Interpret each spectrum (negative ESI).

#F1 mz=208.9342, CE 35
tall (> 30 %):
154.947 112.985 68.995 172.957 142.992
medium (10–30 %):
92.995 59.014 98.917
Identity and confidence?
Losses from the precursor: HCl to 172.957. No formula scored well. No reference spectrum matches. Observed at 488 s.

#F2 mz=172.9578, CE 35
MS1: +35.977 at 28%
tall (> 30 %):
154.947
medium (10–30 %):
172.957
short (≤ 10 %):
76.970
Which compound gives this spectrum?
Likely inorganic or metal-containing ion. Estimated probability 0.80. Observed at 489 s.

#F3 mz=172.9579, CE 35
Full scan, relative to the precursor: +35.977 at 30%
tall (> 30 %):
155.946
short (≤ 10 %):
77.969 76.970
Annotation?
Likely inorganic or metal-containing ion. This scan alone may not settle the call. Estimated probability 0.78. Observed at 484 s.

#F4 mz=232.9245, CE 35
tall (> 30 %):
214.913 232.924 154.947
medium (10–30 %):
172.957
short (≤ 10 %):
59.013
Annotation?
Likely inorganic or metal-containing ion. Estimated probability 0.80. Observed at 482 s.

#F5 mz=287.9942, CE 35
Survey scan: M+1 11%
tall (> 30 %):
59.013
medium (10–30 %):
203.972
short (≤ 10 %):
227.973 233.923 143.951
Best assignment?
Candidate ion formulas, none certain: C8H8N3O5P2-, score 0.64. If right, neutral C8H9N3O5P2, [M-H]-. If C8H8N3O5P2-: fragments: 227.973 C6H4N3O3P2-, 203.972 C4H4N3O3P2-, 59.013 C2H3O2-. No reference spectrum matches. Observed at 480 s.

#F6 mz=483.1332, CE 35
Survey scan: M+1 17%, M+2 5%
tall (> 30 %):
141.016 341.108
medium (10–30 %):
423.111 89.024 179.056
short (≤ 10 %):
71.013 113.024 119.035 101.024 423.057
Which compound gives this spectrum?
Losses from the precursor: C2H4O2 to 423.111. Low-mass fragments fit 119.035 C4H7O4-, 113.024 C5H5O3-, 101.024 C4H5O3-, 89.024 C3H5O3-, 71.013 C3H3O2-. Commonly read as 89.024 (lactate), though other structures fit. No formula scored well. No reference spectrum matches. Observed at 480 s.

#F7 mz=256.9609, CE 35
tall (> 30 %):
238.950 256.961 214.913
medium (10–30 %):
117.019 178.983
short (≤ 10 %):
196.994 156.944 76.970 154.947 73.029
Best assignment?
Likely inorganic or metal-containing ion. Estimated probability 0.80. Observed at 482 s.

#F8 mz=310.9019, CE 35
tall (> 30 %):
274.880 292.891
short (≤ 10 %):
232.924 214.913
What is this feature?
Likely inorganic or metal-containing ion. Estimated probability 0.80. Observed at 488 s.

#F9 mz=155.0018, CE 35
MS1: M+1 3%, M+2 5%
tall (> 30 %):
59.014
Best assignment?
Tentative composition C3H7O5S-. The call may need more than this one scan. Estimated probability 0.84. Observed at 481 s.
Peaks:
m/z 59.014 C2H3O2- (CH4O3S lost)
Chance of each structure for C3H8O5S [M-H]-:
LLQ, O=S(=O)(O)CC(O)CO 0.45
2,2-dihydroxypropane-1-sulfonic acid, CC(O)(O)CS(=O)(=O)O 0.03
not listed 0.52

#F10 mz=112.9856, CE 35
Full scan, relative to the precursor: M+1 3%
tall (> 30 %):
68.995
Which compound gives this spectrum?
Likely Trifluoroacetic acid, O=C(O)C(F)(F)F (C2HF3O2, [M-H]-). Likely class: Carboxylic acids and derivatives. Estimated probability 0.82. Observed at 489 s.
Peaks:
m/z 68.995 CF3- (CO2 lost)
Chance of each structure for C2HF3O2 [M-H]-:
Trifluoroacetic acid, O=C(O)C(F)(F)F 0.82
not listed 0.18

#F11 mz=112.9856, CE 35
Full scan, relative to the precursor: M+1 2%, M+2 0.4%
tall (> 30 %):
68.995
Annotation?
Likely Trifluoroacetic acid, O=C(O)C(F)(F)F (C2HF3O2, [M-H]-). Likely class: Carboxylic acids and derivatives. Estimated probability 0.82. Observed at 485 s.
Peaks:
m/z 68.995 CF3- (CO2 lost)
Chance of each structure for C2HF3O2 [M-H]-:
Trifluoroacetic acid, O=C(O)C(F)(F)F 0.82
not listed 0.18

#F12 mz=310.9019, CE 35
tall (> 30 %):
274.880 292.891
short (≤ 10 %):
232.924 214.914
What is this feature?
Likely inorganic or metal-containing ion. Estimated probability 0.80. Observed at 483 s.

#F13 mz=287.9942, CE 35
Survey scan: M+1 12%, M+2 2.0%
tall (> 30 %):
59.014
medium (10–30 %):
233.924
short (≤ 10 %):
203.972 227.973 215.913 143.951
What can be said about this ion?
Candidate ion formulas, none certain: C8H8N3O5P2-, score 0.53. If right, neutral C8H9N3O5P2, [M-H]-. If C8H8N3O5P2-: peaks explained: 227.973 C6H4N3O3P2-, 203.972 C4H4N3O3P2-, 59.014 C2H3O2-. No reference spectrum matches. Observed at 485 s.

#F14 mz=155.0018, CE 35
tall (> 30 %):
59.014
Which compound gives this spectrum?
Tentative composition C3H7O5S-. The call may need more than this one scan. Estimated probability 0.84. The spectrum may be mixed. Observed at 485 s.
Peaks:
m/z 59.014 C2H3O2- (CH4O3S lost)
Chance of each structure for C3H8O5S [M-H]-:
LLQ, O=S(=O)(O)CC(O)CO 0.45
2,2-dihydroxypropane-1-sulfonic acid, CC(O)(O)CS(=O)(=O)O 0.03
not listed 0.52

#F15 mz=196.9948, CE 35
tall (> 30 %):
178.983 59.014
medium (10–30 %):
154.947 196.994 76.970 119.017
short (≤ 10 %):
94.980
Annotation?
Likely inorganic or metal-containing ion. This scan alone may not settle the call. Estimated probability 0.77. Observed at 481 s.

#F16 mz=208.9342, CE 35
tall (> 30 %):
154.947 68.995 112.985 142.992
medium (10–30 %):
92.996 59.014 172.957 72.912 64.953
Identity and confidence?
Losses from the precursor: HCl to 172.957. No formula scored well. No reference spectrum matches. Observed at 481 s.

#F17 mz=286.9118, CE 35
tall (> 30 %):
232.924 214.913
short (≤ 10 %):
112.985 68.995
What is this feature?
Likely inorganic or metal-containing ion. Estimated probability 0.80. Observed at 488 s.

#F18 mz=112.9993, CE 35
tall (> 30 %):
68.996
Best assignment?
Ion formula C3HN2O3-; adduct and structure open. Some main peaks are unassigned, so the spectrum may be mixed. The spectrum may be mixed. Observed at 480 s.

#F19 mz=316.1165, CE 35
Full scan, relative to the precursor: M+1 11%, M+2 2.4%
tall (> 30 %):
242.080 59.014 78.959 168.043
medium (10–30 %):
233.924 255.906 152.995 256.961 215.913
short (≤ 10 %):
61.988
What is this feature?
Likely Glycero-3-phosphocholine, C[N+](C)(C)CCOP(=O)([O-])OCC(O)CO (C8H20NO6P, [M+CH3COO]-). Likely class: Glycerophospholipids. Estimated probability 0.88. Observed at 489 s.
Peaks:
m/z 242.080 C7H17NO6P- (*[N+](C)(C)CCOP(=O)([O-])OCC(O)CO)
m/z 168.043 C4H11NO4P-
m/z 152.995 C3H6O5P- glycerophosphate minus water
m/z 78.959 O3P- metaphosphate
m/z 59.014 C2H3O2-
Chance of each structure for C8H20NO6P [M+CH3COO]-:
Glycero-3-phosphocholine, C[N+](C)(C)CCOP(=O)([O-])OCC(O)CO 0.88
beta-glycerylphosphocholine, C[N+](C)(C)CCOP(=O)([O-])OC(CO)CO 0.05
not listed 0.07

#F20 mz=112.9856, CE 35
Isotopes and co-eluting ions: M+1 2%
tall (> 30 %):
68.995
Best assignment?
Likely Trifluoroacetic acid, O=C(O)C(F)(F)F (C2HF3O2, [M-H]-). Likely class: Carboxylic acids and derivatives. Estimated probability 0.82. Observed at 480 s.
Peaks:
m/z 68.995 CF3- (CO2 lost)
Chance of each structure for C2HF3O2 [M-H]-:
Trifluoroacetic acid, O=C(O)C(F)(F)F 0.82
not listed 0.18

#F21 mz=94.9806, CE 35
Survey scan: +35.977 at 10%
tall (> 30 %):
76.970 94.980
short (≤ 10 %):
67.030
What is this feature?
Likely inorganic or metal-containing ion. This scan alone may not settle the call. Estimated probability 0.78. Observed at 483 s.

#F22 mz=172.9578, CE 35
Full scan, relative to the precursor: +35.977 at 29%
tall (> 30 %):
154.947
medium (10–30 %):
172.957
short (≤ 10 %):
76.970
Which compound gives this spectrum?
Likely inorganic or metal-containing ion. Estimated probability 0.80. Observed at 483 s.

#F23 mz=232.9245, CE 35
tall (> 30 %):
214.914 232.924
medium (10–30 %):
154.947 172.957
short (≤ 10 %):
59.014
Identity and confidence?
Likely inorganic or metal-containing ion. Estimated probability 0.80. Observed at 487 s.

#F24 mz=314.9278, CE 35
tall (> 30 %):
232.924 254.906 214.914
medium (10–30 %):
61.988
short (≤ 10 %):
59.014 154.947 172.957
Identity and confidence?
Likely inorganic or metal-containing ion. Estimated probability 0.80. Observed at 483 s.

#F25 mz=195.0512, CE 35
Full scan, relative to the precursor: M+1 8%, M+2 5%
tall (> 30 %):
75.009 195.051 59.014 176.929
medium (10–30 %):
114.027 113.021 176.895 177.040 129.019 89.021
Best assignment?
Tentatively Gluconic acid, O=C(O)C(O)C(O)C(O)C(O)CO or a related isomer (C6H12O7, [M-H]-). Estimated probability 0.58. Observed at 488 s.
Peaks:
m/z 195.051 C6H11O7- (precursor)
m/z 177.040 C6H9O6- (H2O lost)
m/z 129.019 C5H5O4- (CH6O3 lost)
m/z 75.009 C2H3O3-
m/z 59.014 C2H3O2-
Chance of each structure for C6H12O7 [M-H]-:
Gluconic acid, O=C(O)C(O)C(O)C(O)C(O)CO 0.58
6-(hydroxymethyl)oxane-2,2,3,4,5-pentol, OCC1OC(O)(O)C(O)C(O)C1O 0.07
2-hydroperoxy-6-(hydroxymethyl)oxane-3,4,5-triol, OCC1OC(OO)C(O)C(O)C1O 0.05
not listed 0.30

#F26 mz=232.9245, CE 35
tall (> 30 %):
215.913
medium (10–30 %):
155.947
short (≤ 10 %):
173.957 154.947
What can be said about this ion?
Likely inorganic or metal-containing ion. Estimated probability 0.80. Observed at 483 s.

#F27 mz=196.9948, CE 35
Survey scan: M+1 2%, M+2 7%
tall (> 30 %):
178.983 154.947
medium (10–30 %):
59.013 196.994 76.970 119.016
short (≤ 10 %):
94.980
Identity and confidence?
Likely inorganic or metal-containing ion. Estimated probability 0.80. Observed at 486 s.

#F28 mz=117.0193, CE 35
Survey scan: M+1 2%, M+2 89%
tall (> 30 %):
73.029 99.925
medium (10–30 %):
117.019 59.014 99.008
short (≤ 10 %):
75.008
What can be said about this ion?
[M-H]- of C4H6O4; best candidate, uncertain: Succinic acid, O=C(O)CCC(=O)O. Estimated probability 0.63. Observed at 480 s.
Peaks:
m/z 117.019 C4H5O4- (precursor)
m/z 99.008 C4H3O3- (H2O lost)
m/z 75.008 C2H3O3- (C2H2O lost)
m/z 73.029 C3H5O2- (CO2 lost)
m/z 59.014 C2H3O2- (C2H2O2 lost)
Chance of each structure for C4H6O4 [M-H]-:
Succinic acid, O=C(O)CCC(=O)O 0.63
not listed 0.37

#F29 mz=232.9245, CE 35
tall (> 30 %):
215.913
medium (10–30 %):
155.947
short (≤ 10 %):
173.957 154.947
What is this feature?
Likely inorganic or metal-containing ion. Estimated probability 0.80. Observed at 488 s.

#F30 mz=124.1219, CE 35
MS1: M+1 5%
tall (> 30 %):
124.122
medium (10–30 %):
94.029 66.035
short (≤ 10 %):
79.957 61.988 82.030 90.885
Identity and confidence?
No formula scored well. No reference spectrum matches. Observed at 487 s.

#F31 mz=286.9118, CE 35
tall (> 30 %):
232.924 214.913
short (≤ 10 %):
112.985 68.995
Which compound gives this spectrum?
Likely inorganic or metal-containing ion. Estimated probability 0.80. Observed at 483 s.

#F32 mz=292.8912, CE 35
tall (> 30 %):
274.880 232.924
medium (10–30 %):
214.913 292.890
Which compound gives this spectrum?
Likely inorganic or metal-containing ion. Estimated probability 0.80. Observed at 485 s.

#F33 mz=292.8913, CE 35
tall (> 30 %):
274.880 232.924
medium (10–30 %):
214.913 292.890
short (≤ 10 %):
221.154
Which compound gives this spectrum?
Likely inorganic or metal-containing ion. Estimated probability 0.80. Observed at 481 s.

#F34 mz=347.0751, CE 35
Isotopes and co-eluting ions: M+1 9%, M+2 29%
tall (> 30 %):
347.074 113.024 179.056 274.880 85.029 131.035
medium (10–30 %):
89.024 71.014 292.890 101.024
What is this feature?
Low-mass fragments fit 131.035 C5H7O4-, 113.024 C5H5O3-, 101.024 C4H5O3-, 89.024 C3H5O3-, 85.029 C4H5O2-, 71.014 C3H3O2-. Commonly read as 113.024 (hexuronic acid or hexose fragment), 89.024 (lactate), though other structures fit. No formula scored well. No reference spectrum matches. Observed at 479 s.

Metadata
Source: Homo sapiens
Mass spectrometer: Thermo Orbitrap Fusion Lumos Tribrid
Method: HILIC negative mode
Clinical group: leukemia
Material: pre-infusion CD19 CAR-T cells
Sample: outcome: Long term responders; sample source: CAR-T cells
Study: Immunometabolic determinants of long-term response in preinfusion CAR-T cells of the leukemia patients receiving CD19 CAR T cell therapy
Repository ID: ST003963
